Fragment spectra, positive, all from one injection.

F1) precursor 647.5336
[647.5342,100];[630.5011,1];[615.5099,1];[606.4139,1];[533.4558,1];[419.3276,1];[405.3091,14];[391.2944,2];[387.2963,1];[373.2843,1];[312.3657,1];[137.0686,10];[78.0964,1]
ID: Ion formula probably C37H72N2NaO5+. Observed at 13.1 min.
Peaks:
137.0686 = C5H10N2NaO+
373.2843 = C21H38N2NaO2+
391.2944 = C21H40N2NaO3+
405.3091 = C22H42N2NaO3+
615.5099 = C36H68N2NaO4+
647.5342 = C37H72N2NaO5+ precursor

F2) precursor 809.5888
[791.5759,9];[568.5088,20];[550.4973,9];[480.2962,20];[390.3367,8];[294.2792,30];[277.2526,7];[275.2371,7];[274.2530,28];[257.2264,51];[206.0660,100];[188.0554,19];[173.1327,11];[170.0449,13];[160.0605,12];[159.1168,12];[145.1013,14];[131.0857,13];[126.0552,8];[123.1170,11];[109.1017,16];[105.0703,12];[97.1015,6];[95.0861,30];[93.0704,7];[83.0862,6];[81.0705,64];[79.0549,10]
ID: Small ions: 173.1327 C13H17+, 159.1168 C12H15+, 145.1013 C11H13+, 131.0857 C10H11+, 126.0552 C6H8NO2+, 123.1170 C9H15+, 109.1017 C8H13+, 105.0703 C8H9+, 97.1015 C7H13+, 95.0861 C7H11+, 93.0704 C7H9+, 83.0862 C6H11+, 81.0705 C6H9+, 79.0549 C6H7+. No confident formula. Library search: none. Observed at 13.1 min.

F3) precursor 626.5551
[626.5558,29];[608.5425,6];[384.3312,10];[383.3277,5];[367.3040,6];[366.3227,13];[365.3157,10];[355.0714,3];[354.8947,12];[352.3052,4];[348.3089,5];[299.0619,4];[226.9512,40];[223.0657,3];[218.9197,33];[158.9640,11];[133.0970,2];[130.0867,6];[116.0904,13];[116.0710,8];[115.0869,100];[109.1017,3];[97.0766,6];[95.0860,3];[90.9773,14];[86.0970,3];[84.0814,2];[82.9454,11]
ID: Composition C37H73N2O5+; not identified further. What was isolated is the M+1 isotope of that ion. Observed at 13.1 min.

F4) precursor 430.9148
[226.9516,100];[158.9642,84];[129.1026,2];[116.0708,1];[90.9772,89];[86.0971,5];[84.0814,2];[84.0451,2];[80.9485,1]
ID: Reads as inorganic or metal-containing ion. Observed at 13.1 min.

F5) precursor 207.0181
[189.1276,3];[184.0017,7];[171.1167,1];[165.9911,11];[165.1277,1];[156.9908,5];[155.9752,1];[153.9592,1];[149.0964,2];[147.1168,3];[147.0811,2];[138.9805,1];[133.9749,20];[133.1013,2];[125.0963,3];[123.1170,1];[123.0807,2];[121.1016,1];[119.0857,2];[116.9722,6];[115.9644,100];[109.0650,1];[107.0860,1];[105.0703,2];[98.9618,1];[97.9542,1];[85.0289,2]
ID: Reads as inorganic or metal-containing ion. This scan alone may not settle the call. Observed at 13.1 min.

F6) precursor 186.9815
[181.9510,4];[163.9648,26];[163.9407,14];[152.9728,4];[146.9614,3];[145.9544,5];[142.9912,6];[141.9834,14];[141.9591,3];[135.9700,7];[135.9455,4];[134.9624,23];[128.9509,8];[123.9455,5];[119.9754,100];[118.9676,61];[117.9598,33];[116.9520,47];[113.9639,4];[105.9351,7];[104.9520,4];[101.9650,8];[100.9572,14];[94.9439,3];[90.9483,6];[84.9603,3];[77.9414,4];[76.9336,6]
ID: Reads as inorganic or metal-containing ion. Observed at 13.1 min.

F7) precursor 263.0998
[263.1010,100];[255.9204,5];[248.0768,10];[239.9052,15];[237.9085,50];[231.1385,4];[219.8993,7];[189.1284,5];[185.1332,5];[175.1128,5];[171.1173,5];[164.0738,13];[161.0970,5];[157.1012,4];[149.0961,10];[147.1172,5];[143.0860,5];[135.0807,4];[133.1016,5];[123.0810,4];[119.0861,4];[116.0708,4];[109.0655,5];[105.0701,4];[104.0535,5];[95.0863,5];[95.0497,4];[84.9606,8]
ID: Composition C11H16N2NaO4+; not identified further. Another ion of the same compound would help confirm this. Observed at 13.4 min.

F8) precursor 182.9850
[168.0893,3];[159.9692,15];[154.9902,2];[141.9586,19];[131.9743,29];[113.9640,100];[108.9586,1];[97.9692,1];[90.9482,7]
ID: Reads as inorganic or metal-containing ion. Observed at 13.4 min.

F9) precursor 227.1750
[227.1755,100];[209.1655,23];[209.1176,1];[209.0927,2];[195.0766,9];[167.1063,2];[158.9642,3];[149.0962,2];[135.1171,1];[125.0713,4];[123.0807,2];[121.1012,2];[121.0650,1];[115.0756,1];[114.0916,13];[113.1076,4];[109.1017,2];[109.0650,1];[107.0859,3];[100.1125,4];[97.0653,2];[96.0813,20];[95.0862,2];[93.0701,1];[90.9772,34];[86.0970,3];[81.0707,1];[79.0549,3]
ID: Ion formula probably C12H23N2O2+. Observed at 13.4 min.
Peaks:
79.0549 = C6H7+
86.0970 = C5H12N+
95.0862 = C7H11+
96.0813 = C6H10N+
97.0653 = C6H9O+
100.1125 = C6H14N+
107.0859 = C8H11+
109.0650 = C7H9O+
109.1017 = C8H13+
113.1076 = C6H13N2+
114.0916 = C6H12NO+
115.0756 = C6H11O2+
121.1012 = C9H13+
123.0807 = C8H11O+
125.0713 = C6H9N2O+
149.0962 = C10H13O+
167.1063 = C10H15O2+
209.1655 = C12H21N2O+
227.1755 = C12H23N2O2+ precursor

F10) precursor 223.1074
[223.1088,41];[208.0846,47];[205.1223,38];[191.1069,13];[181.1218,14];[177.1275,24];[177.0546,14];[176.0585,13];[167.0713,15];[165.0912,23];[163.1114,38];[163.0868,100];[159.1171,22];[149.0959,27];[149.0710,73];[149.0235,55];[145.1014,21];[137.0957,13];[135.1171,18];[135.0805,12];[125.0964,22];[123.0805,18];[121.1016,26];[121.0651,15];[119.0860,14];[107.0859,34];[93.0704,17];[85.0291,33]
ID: Ion C11H15N2O3+, likely [M+H]+ of C11H14N2O3; structure open. Observed at 13.4 min.
Peaks:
85.0291 = C4H5O2+
93.0704 = C7H9+
107.0859 = C8H11+
119.0860 = C9H11+
121.0651 = C8H9O+
121.1016 = C9H13+
123.0805 = C8H11O+
125.0964 = C8H13O+
135.0805 = C9H11O+
135.1171 = C10H15+
137.0957 = C9H13O+
149.0235 = C8H5O3+
149.0710 = C8H9N2O+
149.0959 = C10H13O+
163.0868 = C9H11N2O+
167.0713 = C9H11O3+
176.0585 = C9H8N2O2+•
177.0546 = C10H9O3+
208.0846 = C10H12N2O3+•
223.1088 = C11H15N2O3+ precursor

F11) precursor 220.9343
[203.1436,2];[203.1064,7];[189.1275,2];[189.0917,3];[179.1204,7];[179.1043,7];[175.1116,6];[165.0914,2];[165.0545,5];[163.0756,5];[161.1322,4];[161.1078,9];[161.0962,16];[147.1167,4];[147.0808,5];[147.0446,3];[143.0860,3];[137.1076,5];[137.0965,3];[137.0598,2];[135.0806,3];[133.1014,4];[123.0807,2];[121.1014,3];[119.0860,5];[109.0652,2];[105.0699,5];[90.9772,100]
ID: No confident formula. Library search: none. Observed at 13.5 min.

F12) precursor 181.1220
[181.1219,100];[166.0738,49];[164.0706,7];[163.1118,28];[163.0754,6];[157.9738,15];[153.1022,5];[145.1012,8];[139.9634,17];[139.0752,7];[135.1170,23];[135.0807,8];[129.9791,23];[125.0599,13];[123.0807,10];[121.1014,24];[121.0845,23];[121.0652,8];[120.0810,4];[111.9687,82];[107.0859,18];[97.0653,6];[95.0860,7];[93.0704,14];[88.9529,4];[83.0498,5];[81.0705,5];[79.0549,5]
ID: Ion C11H17O2+, likely [M+H]+ of C11H16O2; structure open. Observed at 13.5 min.

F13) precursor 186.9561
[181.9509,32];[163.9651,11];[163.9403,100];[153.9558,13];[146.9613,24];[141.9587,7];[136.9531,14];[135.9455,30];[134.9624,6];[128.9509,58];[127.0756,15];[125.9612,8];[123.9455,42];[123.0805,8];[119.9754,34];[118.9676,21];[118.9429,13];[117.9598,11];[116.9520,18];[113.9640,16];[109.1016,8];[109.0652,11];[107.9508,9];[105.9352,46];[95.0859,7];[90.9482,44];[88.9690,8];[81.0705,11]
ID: Reads as inorganic or metal-containing ion. Observed at 13.5 min.

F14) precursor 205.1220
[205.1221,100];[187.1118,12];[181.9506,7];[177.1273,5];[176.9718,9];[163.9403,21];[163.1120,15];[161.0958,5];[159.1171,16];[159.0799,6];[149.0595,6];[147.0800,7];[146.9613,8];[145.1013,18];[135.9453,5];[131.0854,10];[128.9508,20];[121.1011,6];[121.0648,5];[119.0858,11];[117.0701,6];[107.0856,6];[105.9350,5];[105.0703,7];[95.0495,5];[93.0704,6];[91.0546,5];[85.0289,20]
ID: Neutral losses: H2O to 187.1118, C2H2O to 163.1120, CH2O2 to 159.1171, C2H4O2 to 145.1013. Small ions: 163.1120 C11H15O+, 159.1171 C12H15+, 145.1013 C11H13+, 131.0854 C10H11+, 121.1011 C9H13+, 121.0648 C8H9O+, 119.0858 C9H11+, 117.0701 C9H9+, 107.0856 C8H11+, 105.0703 C8H9+, 95.0495 C6H7O+, 93.0704 C7H9+, 91.0546 C7H7+, 85.0289 C4H5O2+. Often a marker: 91.0546 (benzyl or tropylium); isomers are possible. No confident formula. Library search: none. Observed at 13.6 min.

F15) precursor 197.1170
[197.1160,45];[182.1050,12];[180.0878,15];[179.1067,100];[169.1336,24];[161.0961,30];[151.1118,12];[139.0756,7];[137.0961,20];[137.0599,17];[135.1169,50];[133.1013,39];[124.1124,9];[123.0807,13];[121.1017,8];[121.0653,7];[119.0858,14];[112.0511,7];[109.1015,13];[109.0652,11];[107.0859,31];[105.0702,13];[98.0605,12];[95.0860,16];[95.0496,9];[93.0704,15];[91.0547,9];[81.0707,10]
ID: [M+H]+ of C11H16O3; best candidate, uncertain: Loliolide, CC1(C)CC(O)CC2(C)OC(=O)C=C12. Class: Benzofurans. Observed at 13.6 min.
Structure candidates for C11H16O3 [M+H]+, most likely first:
Loliolide, CC1(C)CC(O)CC2(C)OC(=O)C=C12 (55%)
other (45%)
Peaks:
81.0707 = C6H9+
91.0547 = C7H7+
93.0704 = C7H9+
95.0496 = C6H7O+
95.0860 = C7H11+
105.0702 = C8H9+
107.0859 = C8H11+
109.0652 = C7H9O+
109.1015 = C8H13+
119.0858 = C9H11+
121.0653 = C8H9O+
121.1017 = C9H13+
123.0807 = C8H11O+
133.1013 = C10H13+
135.1169 = C10H15+
137.0599 = C8H9O2+
137.0961 = C9H13O+
139.0756 = C8H11O2+
151.1118 = C10H15O+
161.0961 = C11H13O+
179.1067 = C11H15O2+
197.1160 = C11H17O3+ precursor

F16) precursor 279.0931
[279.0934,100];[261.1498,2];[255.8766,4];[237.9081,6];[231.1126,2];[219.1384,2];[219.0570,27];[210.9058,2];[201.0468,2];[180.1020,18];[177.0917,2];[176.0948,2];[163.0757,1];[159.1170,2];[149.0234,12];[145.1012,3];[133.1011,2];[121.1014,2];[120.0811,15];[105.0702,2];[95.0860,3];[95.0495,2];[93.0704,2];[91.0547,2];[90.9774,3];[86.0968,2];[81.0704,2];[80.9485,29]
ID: Small ions: 86.0968 C5H12N+. No confident formula. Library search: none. Observed at 13.6 min.

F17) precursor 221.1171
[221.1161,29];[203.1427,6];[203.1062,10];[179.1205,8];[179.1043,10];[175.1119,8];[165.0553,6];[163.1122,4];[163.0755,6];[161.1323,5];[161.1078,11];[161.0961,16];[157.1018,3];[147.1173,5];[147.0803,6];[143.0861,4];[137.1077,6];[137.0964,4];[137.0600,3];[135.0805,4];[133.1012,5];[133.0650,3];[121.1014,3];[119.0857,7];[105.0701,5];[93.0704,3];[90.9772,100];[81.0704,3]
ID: Composition C13H17O3+; not identified further. Some main peaks are unassigned, so the spectrum may be mixed. Observed at 13.6 min.

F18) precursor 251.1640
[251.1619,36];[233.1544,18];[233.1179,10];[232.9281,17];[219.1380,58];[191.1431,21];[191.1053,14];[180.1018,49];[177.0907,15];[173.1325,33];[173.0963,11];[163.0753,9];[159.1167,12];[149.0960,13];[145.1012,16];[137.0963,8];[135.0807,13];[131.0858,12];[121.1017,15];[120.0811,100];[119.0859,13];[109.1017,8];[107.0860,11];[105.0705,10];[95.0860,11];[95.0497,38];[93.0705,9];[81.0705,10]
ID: Neutral losses: H2O to 233.1544, CH4O to 219.1380, C2H4O2 to 191.1431. Small ions: 173.1325 C13H17+, 159.1167 C12H15+, 149.0960 C10H13O+, 145.1012 C11H13+, 137.0963 C9H13O+, 135.0807 C9H11O+, 131.0858 C10H11+, 121.1017 C9H13+, 119.0859 C9H11+, 109.1017 C8H13+, 107.0860 C8H11+, 105.0705 C8H9+, 95.0860 C7H11+, 95.0497 C6H7O+, 93.0705 C7H9+, 81.0705 C6H9+. No confident formula. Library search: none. Observed at 13.7 min.

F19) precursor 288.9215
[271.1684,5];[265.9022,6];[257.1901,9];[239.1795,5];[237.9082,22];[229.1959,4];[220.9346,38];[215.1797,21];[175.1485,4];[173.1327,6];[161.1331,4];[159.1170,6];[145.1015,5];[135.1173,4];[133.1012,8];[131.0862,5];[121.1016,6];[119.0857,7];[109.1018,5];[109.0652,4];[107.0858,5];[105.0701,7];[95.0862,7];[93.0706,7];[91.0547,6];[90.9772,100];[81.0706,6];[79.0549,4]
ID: Reads as inorganic or metal-containing ion. This scan alone may not settle the call. Observed at 13.7 min.

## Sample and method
Species named by the depositors: Lingulodinium
Instrument: Q Exactive
Run details: material: seawater dissolved organic matter (PPL extracted); setting: coastal pier, red tide bloom; method: positive mode
Dataset: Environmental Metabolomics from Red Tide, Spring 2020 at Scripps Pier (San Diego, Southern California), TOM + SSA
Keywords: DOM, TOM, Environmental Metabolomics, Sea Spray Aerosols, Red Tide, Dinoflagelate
